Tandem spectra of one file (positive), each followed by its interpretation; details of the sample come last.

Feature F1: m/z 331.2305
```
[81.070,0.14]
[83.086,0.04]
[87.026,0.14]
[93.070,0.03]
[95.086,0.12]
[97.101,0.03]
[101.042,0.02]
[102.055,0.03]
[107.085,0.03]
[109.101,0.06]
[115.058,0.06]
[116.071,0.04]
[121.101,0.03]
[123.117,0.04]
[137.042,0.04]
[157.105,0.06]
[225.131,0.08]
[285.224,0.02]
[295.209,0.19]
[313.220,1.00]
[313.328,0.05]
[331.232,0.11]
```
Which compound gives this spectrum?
C18H35O3S+; most likely C18H34O3S as [M+H]+. No structure assigned. RT = 9.6 min.
Candidates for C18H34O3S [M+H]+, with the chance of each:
- O=C(O)CCCCCCCC1CCC(CCCCCCO)S1 (in silico), p=0.07
- 8-[3-[(2R)-2-hydroxyoctyl]thiiran-2-yl]octanoic acid, CCCCCCC(O)CC1SC1CCCCCCCC(=O)O, p=0.04
- other, p=0.89
Peak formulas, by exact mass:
- 81.070 C6H9+
- 83.086 C6H11+
- 87.026 C4H7S+
- 95.086 C7H11+
- 109.101 C8H13+
- 115.058 C6H11S+
- 157.105 C9H17S+ (C9H18O3 lost)
- 295.209 C18H31OS+ (2 H2O lost)
- 313.220 C18H33O2S+ (H2O lost)
- 331.232 C18H35O3S+ (precursor)

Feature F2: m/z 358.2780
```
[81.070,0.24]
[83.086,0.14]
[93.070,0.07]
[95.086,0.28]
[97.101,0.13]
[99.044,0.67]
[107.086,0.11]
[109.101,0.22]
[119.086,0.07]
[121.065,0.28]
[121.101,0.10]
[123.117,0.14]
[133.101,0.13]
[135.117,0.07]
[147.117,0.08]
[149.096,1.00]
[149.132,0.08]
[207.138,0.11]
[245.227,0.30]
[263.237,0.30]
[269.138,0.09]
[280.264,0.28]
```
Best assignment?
Candidate ion formulas, none certain: C20H40NO2S+ (93% of fragment height). If right, neutral C20H39NO2S, [M+H]+. If C20H40NO2S+: fragment formulas: 280.264 C18H34NO+, 263.237 C18H31O+, 245.227 C18H29+, 149.132 C11H17+, 149.096 C10H13O+, 147.117 C11H15+, 135.117 C10H15+, 133.101 C10H13+, 123.117 C9H15+, 121.101 C9H13+, 121.065 C8H9O+, 119.086 C9H11+, 109.101 C8H13+, 107.086 C8H11+, 99.044 C5H7O2+, 97.101 C7H13+, 95.086 C7H11+, 93.070 C7H9+, 83.086 C6H11+, 81.070 C6H9+. RT = 9.7 min

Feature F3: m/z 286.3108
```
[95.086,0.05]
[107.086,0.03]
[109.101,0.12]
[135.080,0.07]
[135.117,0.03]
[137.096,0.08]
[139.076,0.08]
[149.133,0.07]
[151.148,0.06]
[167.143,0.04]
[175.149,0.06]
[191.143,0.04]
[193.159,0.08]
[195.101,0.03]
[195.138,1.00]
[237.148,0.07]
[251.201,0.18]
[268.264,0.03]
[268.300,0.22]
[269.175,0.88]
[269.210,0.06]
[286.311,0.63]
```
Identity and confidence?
Best ion formula, uncertain: C18H40NO+. Much of the strong signal is not assigned to this ion. RT = 9.7 min

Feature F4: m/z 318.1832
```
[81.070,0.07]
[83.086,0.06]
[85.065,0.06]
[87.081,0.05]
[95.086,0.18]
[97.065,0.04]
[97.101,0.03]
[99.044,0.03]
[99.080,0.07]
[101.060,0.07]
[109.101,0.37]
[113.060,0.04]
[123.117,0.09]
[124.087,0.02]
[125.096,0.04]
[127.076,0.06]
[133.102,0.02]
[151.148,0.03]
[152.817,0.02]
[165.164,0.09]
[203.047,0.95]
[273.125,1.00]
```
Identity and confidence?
Mass differences fit C2H7N to 273.125. Small ions: 165.164 C12H21+, 127.076 C7H11O2+, 123.117 C9H15+, 109.101 C8H13+, 101.060 C5H9O2+, 99.080 C6H11O+, 95.086 C7H11+, 85.065 C5H9O+, 83.086 C6H11+, 81.070 C6H9+. RT = 9.8 min

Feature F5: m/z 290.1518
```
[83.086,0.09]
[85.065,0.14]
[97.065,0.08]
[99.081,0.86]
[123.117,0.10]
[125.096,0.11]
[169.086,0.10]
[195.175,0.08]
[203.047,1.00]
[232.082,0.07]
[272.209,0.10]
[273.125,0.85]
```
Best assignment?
Mass differences fit NH3 to 273.125. Small ions: 125.096 C8H13O+, 123.117 C9H15+, 99.081 C6H11O+, 97.065 C6H9O+, 85.065 C5H9O+, 83.086 C6H11+. Candidate ion formulas, none certain: C18H21NNaO+ (85% of fragment height); C13H25NO4P+ (90% of fragment height). RT = 9.8 min

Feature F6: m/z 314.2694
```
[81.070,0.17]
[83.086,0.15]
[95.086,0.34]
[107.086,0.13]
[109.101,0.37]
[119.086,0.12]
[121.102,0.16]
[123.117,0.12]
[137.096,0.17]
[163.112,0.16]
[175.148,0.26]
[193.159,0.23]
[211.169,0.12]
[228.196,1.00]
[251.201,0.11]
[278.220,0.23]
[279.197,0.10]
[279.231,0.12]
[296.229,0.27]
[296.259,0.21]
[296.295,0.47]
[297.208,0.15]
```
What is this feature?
Ion formula C18H36NO3+; adduct and structure open. This scan alone may not settle the call. RT = 9.8 min.
Peak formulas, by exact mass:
- 81.070 C6H9+
- 83.086 C6H11+
- 95.086 C7H11+
- 107.086 C8H11+
- 109.101 C8H13+
- 119.086 C9H11+ (C9H25NO3 lost)
- 121.102 C9H13+ (C9H23NO3 lost)
- 123.117 C9H15+ (C9H21NO3 lost)
- 137.096 C9H13O+ (C9H23NO2 lost)
- 163.112 C11H15O+ (C7H21NO2 lost)
- 211.169 C13H23O2+ (C5H13NO lost)
- 228.196 C13H26NO2+ (C5H10O lost)
- 251.201 C16H27O2+ (C2H9NO lost)
- 296.259 C18H34NO2+ (H2O lost)

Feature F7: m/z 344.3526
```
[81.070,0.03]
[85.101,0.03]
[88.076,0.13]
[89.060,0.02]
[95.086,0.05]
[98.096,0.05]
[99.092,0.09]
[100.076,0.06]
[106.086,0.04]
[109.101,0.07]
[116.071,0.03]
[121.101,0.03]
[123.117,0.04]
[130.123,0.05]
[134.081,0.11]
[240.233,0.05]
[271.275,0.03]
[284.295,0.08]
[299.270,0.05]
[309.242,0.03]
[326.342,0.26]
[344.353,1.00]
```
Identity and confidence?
Best ion formula, uncertain: C21H46NO2+. RT = 9.9 min.
Peak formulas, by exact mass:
- 81.070 C6H9+
- 85.101 C6H13+
- 88.076 C4H10NO+
- 95.086 C7H11+
- 98.096 C6H12N+
- 100.076 C5H10NO+
- 106.086 C4H12NO2+
- 109.101 C8H13+
- 121.101 C9H13+
- 123.117 C9H15+
- 130.123 C7H16NO+
- 284.295 C18H38NO+ (C3H8O lost)
- 326.342 C21H44NO+ (H2O lost)
- 344.353 C21H46NO2+ (precursor)

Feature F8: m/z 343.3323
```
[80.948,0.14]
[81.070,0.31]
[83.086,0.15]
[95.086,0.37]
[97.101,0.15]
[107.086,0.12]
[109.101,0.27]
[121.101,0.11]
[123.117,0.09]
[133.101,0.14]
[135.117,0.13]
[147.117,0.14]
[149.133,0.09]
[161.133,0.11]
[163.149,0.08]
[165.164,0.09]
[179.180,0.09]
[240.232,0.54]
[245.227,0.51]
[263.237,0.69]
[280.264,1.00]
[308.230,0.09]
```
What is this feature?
Small ions: 165.164 C12H21+, 135.117 C10H15+, 133.101 C10H13+, 123.117 C9H15+, 121.101 C9H13+, 109.101 C8H13+, 107.086 C8H11+, 97.101 C7H13+, 95.086 C7H11+, 83.086 C6H11+, 81.070 C6H9+. Candidate ion formulas, none certain: C20H43N2O2+ (76% of fragment height). RT = 10.0 min

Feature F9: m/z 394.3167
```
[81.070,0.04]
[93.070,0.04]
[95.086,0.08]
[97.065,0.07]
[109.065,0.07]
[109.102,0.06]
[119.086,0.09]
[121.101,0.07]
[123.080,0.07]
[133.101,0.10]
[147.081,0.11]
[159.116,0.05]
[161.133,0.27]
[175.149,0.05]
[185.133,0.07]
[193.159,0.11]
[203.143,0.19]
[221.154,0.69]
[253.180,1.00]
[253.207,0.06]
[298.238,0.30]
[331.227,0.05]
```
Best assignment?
Small ions: 161.133 C12H17+, 133.101 C10H13+, 123.080 C8H11O+, 121.101 C9H13+, 119.086 C9H11+, 109.102 C8H13+, 109.065 C7H9O+, 97.065 C6H9O+, 95.086 C7H11+. Candidate ion formulas, none certain: C20H44NO6+ (66% of fragment height). RT = 10.2 min

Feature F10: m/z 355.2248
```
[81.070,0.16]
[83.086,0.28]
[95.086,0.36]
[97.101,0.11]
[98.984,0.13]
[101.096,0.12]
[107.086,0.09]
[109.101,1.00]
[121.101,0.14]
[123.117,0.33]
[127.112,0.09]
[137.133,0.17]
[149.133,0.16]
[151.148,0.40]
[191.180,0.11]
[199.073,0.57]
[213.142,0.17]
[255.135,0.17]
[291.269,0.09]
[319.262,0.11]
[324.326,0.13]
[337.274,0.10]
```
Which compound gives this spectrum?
C16H36O6P+; most likely C16H35O6P as [M+H]+. No structure assigned. RT = 10.3 min.
Candidates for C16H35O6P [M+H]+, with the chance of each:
- CCCCOCCOP(=O)(OCCCC)OCCOCCCC (in silico), p=0.21
- other, p=0.79
Peak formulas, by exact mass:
- 81.070 C6H9+
- 83.086 C6H11+
- 95.086 C7H11+
- 97.101 C7H13+
- 98.984 H4O4P+
- 101.096 C6H13O+
- 107.086 C8H11+
- 109.101 C8H13+
- 121.101 C9H13+
- 123.117 C9H15+
- 127.112 C8H15O+
- 137.133 C10H17+
- 149.133 C11H17+
- 151.148 C11H19+
- 191.180 C14H23+ (C2H13O6P lost)
- 199.073 C6H16O5P+ (C10H20O lost)
- 255.135 C10H24O5P+ (C6H12O lost)

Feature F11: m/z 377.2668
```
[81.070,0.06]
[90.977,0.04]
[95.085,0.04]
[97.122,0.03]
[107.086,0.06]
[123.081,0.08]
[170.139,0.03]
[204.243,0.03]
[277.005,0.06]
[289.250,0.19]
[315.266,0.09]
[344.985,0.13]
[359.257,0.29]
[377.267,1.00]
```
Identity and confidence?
C21H38NaO4+; most likely C21H38O4 as [M+Na]+. No structure assigned. This ion alone may not settle the call. RT = 10.3 min.
Peak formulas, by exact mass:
- 81.070 C6H9+
- 95.085 C7H11+
- 107.086 C8H11+
- 123.081 C8H11O+
- 289.250 C18H34NaO+ (C3H4O3 lost)
- 315.266 C20H36NaO+ (CH2O3 lost)
- 359.257 C21H36NaO3+ (H2O lost)
- 377.267 C21H38NaO4+ (precursor)

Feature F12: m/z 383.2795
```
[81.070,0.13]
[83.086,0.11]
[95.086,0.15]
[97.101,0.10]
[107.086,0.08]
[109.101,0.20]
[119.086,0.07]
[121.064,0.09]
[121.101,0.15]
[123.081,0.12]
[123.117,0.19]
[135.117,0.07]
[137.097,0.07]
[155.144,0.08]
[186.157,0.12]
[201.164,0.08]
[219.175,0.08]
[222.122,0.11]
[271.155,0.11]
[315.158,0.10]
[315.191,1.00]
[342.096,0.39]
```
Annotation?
Best ion formula, uncertain: C22H39O5+. RT = 10.4 min

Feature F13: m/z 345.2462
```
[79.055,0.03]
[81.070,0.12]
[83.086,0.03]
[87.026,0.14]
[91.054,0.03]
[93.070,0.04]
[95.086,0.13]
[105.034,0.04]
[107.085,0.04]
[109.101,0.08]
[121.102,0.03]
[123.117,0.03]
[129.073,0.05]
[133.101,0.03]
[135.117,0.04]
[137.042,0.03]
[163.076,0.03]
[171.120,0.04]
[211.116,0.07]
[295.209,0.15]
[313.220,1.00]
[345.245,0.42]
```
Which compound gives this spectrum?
Mass differences fit CH4O to 313.220. Candidate ion formulas, none certain: C19H37O3S+ (95% of fragment height). If C19H37O3S+: fragment formulas: 313.220 C18H33O2S+, 295.209 C18H31OS+, 171.120 C10H19S+, 129.073 C7H13S+, 109.101 C8H13+, 95.086 C7H11+, 93.070 C7H9+, 87.026 C4H7S+, 81.070 C6H9+. RT = 10.4 min

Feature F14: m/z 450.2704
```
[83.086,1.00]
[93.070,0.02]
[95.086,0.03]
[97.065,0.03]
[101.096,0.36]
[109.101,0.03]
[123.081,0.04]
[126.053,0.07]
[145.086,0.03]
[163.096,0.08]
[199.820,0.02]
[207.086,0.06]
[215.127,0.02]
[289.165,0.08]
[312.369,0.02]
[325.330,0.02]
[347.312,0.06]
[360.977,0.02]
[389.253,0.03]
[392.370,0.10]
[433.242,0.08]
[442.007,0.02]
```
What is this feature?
Candidate ion formulas, none certain: C21H40NO9+ (68% of fragment height). If right, neutral C21H36O9, [M+NH4]+. If C21H40NO9+: peaks explained: 289.165 C14H25O6+, 207.086 C8H15O6+, 163.096 C7H15O4+, 101.096 C6H13O+, 83.086 C6H11+. RT = 10.4 min

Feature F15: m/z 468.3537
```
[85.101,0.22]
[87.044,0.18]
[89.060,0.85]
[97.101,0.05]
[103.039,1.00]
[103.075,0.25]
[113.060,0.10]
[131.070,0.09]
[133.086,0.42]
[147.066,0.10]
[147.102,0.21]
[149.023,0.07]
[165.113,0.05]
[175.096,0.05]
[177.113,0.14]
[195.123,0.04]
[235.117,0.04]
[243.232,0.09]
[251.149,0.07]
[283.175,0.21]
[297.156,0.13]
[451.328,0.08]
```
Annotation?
Tentatively CCCCCCCCCCCOCCOCCOCCOCCOCCOCC(=O)O or a related isomer (C23H46O8, [M+NH4]+). RT = 10.5 min.
Candidates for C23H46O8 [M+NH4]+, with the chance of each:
- CCCCCCCCCCCOCCOCCOCCOCCOCCOCC(=O)O, p=0.54
- other, p=0.46
Peak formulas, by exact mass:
- 85.101 C6H13+
- 87.044 C4H7O2+
- 89.060 C4H9O2+
- 97.101 C7H13+
- 103.039 C4H7O3+
- 103.075 C5H11O2+
- 113.060 C6H9O2+
- 131.070 C6H11O3+
- 133.086 C6H13O3+
- 147.066 C6H11O4+
- 147.102 C7H15O3+
- 149.023 C8H5O3+
- 165.113 C7H17O4+
- 175.096 C8H15O4+
- 177.113 C8H17O4+
- 195.123 C8H19O5+
- 235.117 C10H19O6+
- 243.232 C15H31O2+
- 251.149 C11H23O6+
- 283.175 C12H27O7+ (C11H23NO lost)
- 297.156 C12H25O8+ (C11H25N lost)
- 451.328 C23H47O8+ (NH3 lost)

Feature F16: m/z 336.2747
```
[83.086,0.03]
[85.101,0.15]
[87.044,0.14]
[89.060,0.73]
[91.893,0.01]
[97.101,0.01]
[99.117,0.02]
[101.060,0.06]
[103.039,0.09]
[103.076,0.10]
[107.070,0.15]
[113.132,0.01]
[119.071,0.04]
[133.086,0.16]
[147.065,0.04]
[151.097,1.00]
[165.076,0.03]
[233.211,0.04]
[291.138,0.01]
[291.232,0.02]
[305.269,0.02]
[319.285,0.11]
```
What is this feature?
C17H38NO5+; most likely C17H34O5 as [M+NH4]+. No structure assigned. RT = 10.5 min.
Candidates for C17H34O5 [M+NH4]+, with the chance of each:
- 2-[2-(2-undecoxyethoxy)ethoxy]acetic acid, CCCCCCCCCCCOCCOCCOCC(=O)O, p=0.25
- other, p=0.75
Peak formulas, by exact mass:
- 85.101 C6H13+
- 87.044 C4H7O2+
- 101.060 C5H9O2+
- 103.039 C4H7O3+
- 103.076 C5H11O2+
- 107.070 C4H11O3+
- 151.097 C6H15O4+ (C11H23NO lost)
- 233.211 C13H29O3+ (C4H9NO2 lost)

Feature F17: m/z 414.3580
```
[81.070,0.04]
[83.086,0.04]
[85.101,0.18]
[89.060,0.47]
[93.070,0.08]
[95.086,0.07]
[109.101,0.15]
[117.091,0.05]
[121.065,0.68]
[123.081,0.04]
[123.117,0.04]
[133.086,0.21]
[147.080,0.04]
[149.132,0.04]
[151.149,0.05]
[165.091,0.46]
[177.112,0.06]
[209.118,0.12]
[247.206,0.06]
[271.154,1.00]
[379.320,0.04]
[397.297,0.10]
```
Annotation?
C24H48NO4+; most likely C24H44O4 as [M+NH4]+. No structure assigned. This scan alone may not settle the call. RT = 10.5 min.
Peak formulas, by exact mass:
- 83.086 C6H11+
- 85.101 C6H13+
- 93.070 C7H9+
- 95.086 C7H11+
- 109.101 C8H13+
- 117.091 C6H13O2+
- 121.065 C8H9O+
- 123.081 C8H11O+
- 123.117 C9H15+
- 147.080 C10H11O+
- 149.132 C11H17+
- 151.149 C11H19+
- 165.091 C10H13O2+
- 209.118 C12H17O3+
- 379.320 C24H43O3+ (H2O + NH3 lost)

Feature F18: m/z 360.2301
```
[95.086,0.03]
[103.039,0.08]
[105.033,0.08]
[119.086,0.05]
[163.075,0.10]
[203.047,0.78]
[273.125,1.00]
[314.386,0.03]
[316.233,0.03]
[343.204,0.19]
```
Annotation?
Best ion formula, uncertain: C18H35NO4P+. Class: Organic phosphoric acids and derivatives. RT = 10.7 min.
Candidates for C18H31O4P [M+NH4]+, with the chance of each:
- CCC(C)(C)c1ccc(OP(=O)(OC)OC)c(C(C)(C)CC)c1 (in silico), p=0.18
- other, p=0.82
Peak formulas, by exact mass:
- 105.033 C7H5O+
- 119.086 C9H11+
- 203.047 C8H12O4P+ (C10H23N lost)
- 273.125 C13H22O4P+ (C5H13N lost)
- 343.204 C18H32O4P+ (NH3 lost)

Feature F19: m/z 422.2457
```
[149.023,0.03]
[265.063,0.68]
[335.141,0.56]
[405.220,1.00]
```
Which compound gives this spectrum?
Best ion formula, uncertain: C23H37NO4P+. This ion alone may not settle the call. RT = 11.0 min.
Peak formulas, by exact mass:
- 265.063 C13H14O4P+ (C10H23N lost)
- 335.141 C18H24O4P+ (C5H13N lost)
- 405.220 C23H34O4P+ (NH3 lost)

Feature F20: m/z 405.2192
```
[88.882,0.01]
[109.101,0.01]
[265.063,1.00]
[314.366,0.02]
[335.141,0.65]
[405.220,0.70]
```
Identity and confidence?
C23H34O4P+; most likely C23H33O4P as [M+H]+. No structure assigned. Class: Organic phosphoric acids and derivatives. RT = 11.0 min.
Candidates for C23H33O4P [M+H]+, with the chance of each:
- CCC(C)(C)c1ccc(OP(=O)(OC)Oc2ccc(C(C)(C)CC)cc2)cc1 (in silico), p=0.18
- other, p=0.82
Peak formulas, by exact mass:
- 265.063 C13H14O4P+ (C10H20 lost)
- 335.141 C18H24O4P+ (C5H10 lost)
- 405.220 C23H34O4P+ (precursor)

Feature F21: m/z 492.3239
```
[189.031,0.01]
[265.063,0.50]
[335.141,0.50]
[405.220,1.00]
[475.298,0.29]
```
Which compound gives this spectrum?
Best ion formula, uncertain: C28H47NO4P+. This ion alone may not settle the call. RT = 11.7 min.
Peak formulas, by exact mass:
- 265.063 C13H14O4P+
- 335.141 C18H24O4P+ (C10H23N lost)
- 405.220 C23H34O4P+ (C5H13N lost)
- 475.298 C28H44O4P+ (NH3 lost)

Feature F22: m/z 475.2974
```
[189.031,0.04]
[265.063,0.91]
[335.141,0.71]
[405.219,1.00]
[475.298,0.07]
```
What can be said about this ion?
Best ion formula, uncertain: C28H44O4P+. Class: Organic phosphoric acids and derivatives. RT = 11.7 min.
Peak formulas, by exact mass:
- 265.063 C13H14O4P+
- 335.141 C18H24O4P+ (C10H20 lost)
- 405.219 C23H34O4P+ (C5H10 lost)
- 475.298 C28H44O4P+ (precursor)

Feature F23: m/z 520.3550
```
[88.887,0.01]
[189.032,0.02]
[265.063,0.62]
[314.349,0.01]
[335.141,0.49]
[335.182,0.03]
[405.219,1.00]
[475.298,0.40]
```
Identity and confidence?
Mass differences fit C2H7N to 475.298. Candidate ion formulas, none certain: C30H51NO4P+ (90% of fragment height). RT = 11.7 min

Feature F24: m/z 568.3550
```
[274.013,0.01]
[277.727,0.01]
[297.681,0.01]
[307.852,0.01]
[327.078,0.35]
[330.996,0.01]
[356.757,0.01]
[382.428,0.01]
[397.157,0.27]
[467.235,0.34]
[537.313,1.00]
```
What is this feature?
Mass differences fit CH5N to 537.313. Candidate ion formulas, none certain: C34H51NO4P+ (81% of fragment height). RT = 12.2 min

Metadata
Source given for the study: Ocean Environmental Samples
Acquired on: Q Exactive
Study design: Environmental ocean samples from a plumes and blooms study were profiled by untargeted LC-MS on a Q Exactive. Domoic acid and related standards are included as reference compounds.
This injection: method: Q Exactive LC-MS
Study: 220420 PlumesBlooms EnvMetabOrbi
Keywords: Ocean
Repository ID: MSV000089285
